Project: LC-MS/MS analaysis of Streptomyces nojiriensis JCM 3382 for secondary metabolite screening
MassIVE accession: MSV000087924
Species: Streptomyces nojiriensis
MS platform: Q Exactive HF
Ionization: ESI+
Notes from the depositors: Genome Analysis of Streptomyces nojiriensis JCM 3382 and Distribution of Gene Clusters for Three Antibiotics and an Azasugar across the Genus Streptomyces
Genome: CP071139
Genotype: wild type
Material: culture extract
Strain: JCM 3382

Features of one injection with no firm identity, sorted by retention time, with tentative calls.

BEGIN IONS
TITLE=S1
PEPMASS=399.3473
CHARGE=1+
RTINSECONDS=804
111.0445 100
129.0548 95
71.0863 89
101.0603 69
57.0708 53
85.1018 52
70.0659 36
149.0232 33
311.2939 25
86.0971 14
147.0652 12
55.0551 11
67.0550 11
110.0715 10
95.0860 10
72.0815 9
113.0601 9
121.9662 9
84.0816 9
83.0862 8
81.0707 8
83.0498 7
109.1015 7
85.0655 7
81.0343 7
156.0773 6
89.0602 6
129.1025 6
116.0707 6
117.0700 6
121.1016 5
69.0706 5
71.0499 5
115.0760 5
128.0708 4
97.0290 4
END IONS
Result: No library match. Formula: undetermined. Fragments with one fitting formula: 156.0773 C6H10N3O2+, 147.0652 C6H11O4+, 129.1025 C6H13N2O+, 129.0548 C6H9O3+, 121.1016 C9H13+, 117.0700 C9H9+, 116.0707 C5H10NO2+, 113.0601 C6H9O2+, 111.0445 C6H7O2+, 110.0715 C5H8N3+, 109.1015 C8H13+, 101.0603 C5H9O2+, 95.0860 C7H11+, 89.0602 C4H9O2+, 86.0971 C5H12N+, 85.1018 C6H13+, 83.0862 C6H11+, 83.0498 C5H7O+.

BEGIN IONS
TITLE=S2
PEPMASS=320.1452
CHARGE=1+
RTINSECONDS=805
128.0708 100 C6H10NO2+
191.1028 60 C7H15N2O4+
173.0922 32 C7H13N2O3+
257.1130 17 C11H17N2O5+ (loss of CH5NO2)
174.0763 12 C7H12NO4+
84.0450 12 C4H6NO+
130.0500 8 C5H8NO3+
220.1057 7
145.0972 6 C6H13N2O2+
129.0744 6
211.1074 5 C10H15N2O3+
84.0815 5 C5H10N+
239.1026 5 C11H15N2O4+ (loss of CH7NO3)
192.1057 5
129.0659 5 C5H9N2O2+
254.8440 5
224.9279 5
70.0659 4
193.0973 4
232.9333 4
115.0870 3
272.8550 3
302.1325 3
END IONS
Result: [M+H]+ of C12H21N3O7; a weak lead is gamma-glutamyl-meso-diaminopimelic acid, NC(CCCC(NC(=O)CCC(N)C(=O)O)C(=O)O)C(=O)O or something close to it.
Chance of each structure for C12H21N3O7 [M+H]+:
- gamma-glutamyl-meso-diaminopimelic acid, NC(CCCC(NC(=O)CCC(N)C(=O)O)C(=O)O)C(=O)O: 30%
- not listed: 70%

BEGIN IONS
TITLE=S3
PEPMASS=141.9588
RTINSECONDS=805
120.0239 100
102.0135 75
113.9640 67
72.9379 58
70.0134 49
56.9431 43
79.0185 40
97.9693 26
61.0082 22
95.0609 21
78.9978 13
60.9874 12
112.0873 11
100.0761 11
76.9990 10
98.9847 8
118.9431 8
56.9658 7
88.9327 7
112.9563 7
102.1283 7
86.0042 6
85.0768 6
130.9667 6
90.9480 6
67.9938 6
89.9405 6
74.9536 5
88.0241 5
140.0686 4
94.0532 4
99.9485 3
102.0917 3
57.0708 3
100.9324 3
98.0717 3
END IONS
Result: Likely inorganic or metal-containing ion. This scan alone may not settle the call.
